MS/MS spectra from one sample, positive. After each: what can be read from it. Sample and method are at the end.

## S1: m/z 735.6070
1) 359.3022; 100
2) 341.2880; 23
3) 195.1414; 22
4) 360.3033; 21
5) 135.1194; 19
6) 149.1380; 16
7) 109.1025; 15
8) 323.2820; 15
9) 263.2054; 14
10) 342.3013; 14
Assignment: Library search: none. No formula scored well. Small ions: 149.1380 C5H17N4O+, 109.1025 C8H13+. Elutes at 602 s.

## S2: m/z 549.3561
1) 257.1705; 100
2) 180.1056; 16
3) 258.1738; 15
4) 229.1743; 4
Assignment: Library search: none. Tentative formulas, best first: C27H53N2O7S+, score 0.12. Elutes at 607 s.

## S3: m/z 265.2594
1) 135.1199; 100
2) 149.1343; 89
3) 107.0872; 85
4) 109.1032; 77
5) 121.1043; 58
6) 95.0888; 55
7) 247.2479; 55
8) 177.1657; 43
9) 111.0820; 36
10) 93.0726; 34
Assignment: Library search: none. No formula scored well. Precursor loses H2O to 247.2479. Elutes at 621 s.

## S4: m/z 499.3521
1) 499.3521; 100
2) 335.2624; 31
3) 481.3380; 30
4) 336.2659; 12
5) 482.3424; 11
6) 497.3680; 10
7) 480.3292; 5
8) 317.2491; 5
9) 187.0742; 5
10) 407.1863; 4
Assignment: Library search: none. Tentative formulas, best first: C30H47N2O4+, score 0.76; C23H52N2O7P+, score 0.11; C28H48N2NaO4+, score 0.09. Top candidate: [M+H]+ of C30H46N2O4. Under C30H47N2O4+: fragment formulas: 481.3380 C30H45N2O3+, 317.2491 C21H33O2+, 187.0742 C12H11O2+. Precursor loses H2O to 481.3380. Elutes at 623 s.

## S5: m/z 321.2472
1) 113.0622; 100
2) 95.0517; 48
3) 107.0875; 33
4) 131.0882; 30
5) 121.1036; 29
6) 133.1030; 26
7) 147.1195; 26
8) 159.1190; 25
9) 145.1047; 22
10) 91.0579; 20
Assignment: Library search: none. No formula scored well. Small ions: 107.0875 C8H11+. Elutes at 632 s.

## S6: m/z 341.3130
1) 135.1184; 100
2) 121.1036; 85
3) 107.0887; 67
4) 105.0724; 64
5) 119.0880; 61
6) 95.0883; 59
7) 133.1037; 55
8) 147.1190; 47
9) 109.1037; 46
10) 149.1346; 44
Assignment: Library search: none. No formula scored well. Small ions: 135.1184 C10H15+. Elutes at 635 s.

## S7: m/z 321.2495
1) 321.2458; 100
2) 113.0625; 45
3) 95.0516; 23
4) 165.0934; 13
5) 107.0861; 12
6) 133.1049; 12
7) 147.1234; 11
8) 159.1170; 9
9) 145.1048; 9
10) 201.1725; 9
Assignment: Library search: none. No formula scored well. Small ions: 147.1234 C5H15N4O+, 107.0861 C8H11+. Elutes at 640 s.

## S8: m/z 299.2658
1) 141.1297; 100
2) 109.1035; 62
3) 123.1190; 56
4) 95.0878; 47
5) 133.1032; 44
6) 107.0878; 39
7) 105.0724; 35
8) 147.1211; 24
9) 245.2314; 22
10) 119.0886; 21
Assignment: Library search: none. No formula scored well. Elutes at 640 s.

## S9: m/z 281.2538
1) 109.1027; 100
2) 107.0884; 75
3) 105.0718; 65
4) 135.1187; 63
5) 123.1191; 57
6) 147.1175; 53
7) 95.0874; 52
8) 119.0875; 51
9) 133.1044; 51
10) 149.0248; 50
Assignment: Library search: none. No formula scored well. Elutes at 641 s.

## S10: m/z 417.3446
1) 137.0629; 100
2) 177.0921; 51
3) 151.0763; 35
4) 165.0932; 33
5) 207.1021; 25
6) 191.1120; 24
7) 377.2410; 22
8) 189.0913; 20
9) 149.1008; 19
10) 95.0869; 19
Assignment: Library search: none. No formula scored well. Small ions: 95.0869 C7H11+. Elutes at 655 s.

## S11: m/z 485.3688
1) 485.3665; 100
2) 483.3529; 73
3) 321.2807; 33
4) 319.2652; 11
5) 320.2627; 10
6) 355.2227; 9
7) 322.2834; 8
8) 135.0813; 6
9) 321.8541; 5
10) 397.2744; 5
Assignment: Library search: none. No formula scored well. Elutes at 658 s.

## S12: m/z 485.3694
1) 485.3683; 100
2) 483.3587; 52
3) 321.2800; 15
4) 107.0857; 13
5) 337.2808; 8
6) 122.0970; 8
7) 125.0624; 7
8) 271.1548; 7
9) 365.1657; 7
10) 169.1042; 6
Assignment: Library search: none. No formula scored well. Small ions: 122.0970 C8H12N+. Elutes at 661 s.

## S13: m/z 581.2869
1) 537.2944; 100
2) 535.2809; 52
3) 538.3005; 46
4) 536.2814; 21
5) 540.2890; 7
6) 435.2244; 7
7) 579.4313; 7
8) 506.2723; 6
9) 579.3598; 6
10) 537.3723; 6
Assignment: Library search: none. No formula scored well. Precursor loses CO2 to 537.2944, CH2O2 to 535.2809. Elutes at 668 s.

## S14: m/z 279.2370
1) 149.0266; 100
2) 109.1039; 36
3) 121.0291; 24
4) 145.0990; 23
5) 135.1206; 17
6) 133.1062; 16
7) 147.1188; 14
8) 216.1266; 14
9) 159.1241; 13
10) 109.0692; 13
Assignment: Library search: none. No formula scored well. Elutes at 671 s.

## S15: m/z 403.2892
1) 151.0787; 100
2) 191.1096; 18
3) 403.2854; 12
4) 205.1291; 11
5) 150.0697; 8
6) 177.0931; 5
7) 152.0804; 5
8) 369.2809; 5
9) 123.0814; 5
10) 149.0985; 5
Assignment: Ion formula probably C25H39O4+. A better scan would help confirm this. Some main peaks are unassigned, so the spectrum may be mixed. Elutes at 671 s.

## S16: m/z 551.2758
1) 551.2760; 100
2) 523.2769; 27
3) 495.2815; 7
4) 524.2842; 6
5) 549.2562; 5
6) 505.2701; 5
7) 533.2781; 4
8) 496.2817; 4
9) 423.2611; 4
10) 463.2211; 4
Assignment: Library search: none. No formula scored well. Precursor loses CO to 523.2769, CH2O2 to 505.2701. Elutes at 696 s.

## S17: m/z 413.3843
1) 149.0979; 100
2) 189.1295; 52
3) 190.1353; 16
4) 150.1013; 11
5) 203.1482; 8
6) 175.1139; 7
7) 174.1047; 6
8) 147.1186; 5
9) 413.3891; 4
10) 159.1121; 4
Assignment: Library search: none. Tentative formulas, best first: C23H49N4O2+, score 0.12. Elutes at 701 s.

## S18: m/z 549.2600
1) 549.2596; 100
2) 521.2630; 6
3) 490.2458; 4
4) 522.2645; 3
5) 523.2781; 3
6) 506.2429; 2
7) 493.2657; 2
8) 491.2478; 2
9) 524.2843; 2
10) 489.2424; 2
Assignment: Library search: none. No formula scored well. Precursor loses CO to 521.2630, C2H4O2 to 489.2424. Elutes at 704 s.

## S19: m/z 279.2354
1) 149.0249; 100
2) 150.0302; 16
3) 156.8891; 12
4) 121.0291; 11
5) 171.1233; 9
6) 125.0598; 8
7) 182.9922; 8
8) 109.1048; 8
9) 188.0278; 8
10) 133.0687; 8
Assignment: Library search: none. No formula scored well. Elutes at 710 s.

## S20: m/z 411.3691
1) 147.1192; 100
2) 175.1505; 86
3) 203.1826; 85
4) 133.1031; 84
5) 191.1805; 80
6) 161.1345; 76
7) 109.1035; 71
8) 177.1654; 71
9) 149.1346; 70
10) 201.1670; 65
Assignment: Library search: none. No formula scored well. Elutes at 717 s.

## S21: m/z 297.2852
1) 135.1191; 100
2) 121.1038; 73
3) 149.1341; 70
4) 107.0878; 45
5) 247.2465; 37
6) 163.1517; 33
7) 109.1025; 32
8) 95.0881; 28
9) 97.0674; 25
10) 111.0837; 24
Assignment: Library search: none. No formula scored well. Elutes at 718 s.

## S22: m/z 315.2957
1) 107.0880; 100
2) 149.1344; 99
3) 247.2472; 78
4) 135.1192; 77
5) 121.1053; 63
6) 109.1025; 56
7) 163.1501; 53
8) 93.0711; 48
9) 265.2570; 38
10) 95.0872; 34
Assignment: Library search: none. No formula scored well. Small ions: 109.1025 C8H13+, 95.0872 C7H11+, 93.0711 C7H9+. Elutes at 720 s.

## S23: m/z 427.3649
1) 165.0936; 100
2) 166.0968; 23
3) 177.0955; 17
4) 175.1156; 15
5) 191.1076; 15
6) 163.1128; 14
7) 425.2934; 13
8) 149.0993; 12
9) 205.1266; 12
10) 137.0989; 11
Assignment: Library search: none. No formula scored well. Elutes at 728 s.

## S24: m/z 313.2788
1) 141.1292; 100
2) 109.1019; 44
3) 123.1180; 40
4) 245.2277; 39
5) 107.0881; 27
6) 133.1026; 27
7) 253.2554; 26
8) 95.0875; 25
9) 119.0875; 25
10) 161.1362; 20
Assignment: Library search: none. No formula scored well. Small ions: 141.1292 C9H17O+, 109.1019 C8H13+. Elutes at 735 s.

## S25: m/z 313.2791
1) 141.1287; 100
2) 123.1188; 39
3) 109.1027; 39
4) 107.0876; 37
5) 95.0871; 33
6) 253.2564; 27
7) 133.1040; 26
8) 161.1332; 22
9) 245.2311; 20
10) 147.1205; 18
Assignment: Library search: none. No formula scored well. Precursor loses C2H4O2 to 253.2564. Small ions: 109.1027 C8H13+, 95.0871 C7H11+. Elutes at 736 s.

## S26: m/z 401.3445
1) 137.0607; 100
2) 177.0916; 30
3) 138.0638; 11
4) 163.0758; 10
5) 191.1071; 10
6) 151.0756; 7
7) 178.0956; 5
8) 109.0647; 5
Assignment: Composition C27H45O2+; not identified further. Likely class: Prenol lipids. A better scan would help confirm this. Elutes at 741 s.
Structure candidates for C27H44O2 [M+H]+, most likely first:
  CC(=CCCC1(C)CCc2cc(O)cc(C)c2O1)CCCC(C)CCCC(C)C 0.28
  none of these 0.72

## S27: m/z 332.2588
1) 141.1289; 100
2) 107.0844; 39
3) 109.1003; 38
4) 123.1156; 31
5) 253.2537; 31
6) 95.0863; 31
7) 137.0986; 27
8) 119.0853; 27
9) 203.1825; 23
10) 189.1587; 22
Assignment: Peaks explained: 141.1289 C9H17O+, 109.1003 C8H13+, 107.0844 C8H11+. Ion formula probably C21H34NO2+. Elutes at 743 s.

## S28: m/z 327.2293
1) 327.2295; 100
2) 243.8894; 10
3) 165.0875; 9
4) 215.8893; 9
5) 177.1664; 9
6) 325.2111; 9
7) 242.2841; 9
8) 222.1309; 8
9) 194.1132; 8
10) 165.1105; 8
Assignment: Ion formula probably C20H32NaO2+. A better scan would help confirm this. Elutes at 747 s.

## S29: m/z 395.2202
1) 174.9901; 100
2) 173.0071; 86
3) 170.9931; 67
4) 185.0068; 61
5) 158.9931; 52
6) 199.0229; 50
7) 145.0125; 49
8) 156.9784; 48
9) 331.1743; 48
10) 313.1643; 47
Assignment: Likely metal adduct ion. A better scan would help confirm this. Elutes at 752 s.

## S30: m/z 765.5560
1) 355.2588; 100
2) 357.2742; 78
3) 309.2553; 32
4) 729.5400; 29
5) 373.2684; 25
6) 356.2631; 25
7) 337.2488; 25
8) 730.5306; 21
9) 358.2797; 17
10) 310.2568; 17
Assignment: Ion formula probably C48H77O7+. A better scan would help confirm this. Some main peaks are unassigned, so the spectrum may be mixed. Elutes at 767 s.

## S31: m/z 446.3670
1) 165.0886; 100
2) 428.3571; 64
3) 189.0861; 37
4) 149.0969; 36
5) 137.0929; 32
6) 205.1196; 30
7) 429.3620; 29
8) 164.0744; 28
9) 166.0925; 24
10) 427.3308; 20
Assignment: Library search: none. No formula scored well. Precursor loses H2O to 428.3571. Elutes at 788 s.

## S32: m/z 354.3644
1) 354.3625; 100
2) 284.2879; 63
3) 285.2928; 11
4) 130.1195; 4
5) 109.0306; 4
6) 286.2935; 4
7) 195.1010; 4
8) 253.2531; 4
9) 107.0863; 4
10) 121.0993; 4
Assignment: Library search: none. No formula scored well. Small ions: 107.0863 C8H11+. Elutes at 830 s.

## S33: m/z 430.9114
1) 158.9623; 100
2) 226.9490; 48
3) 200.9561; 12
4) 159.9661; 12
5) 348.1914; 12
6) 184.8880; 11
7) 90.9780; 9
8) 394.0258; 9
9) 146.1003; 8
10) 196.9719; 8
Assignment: Likely inorganic or metal-containing ion. A better scan would help confirm this. Elutes at 969 s.

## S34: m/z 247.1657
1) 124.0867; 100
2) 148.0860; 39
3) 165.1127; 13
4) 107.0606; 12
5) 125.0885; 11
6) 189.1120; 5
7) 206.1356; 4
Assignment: Fragments: 189.1120 C10H13N4+, 165.1127 C8H13N4+, 148.0860 C8H10N3+, 124.0867 C6H10N3+, 107.0606 C6H7N2+. Ion formula probably C12H19N6+. Elutes at 973 s.

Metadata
Organism: Homo sapiens
Mass spectrometer: maXis
Study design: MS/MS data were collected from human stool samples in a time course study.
Method: maXis instrument, MS/MS
Material: stool
Study: Human Stool Study from Human Stool
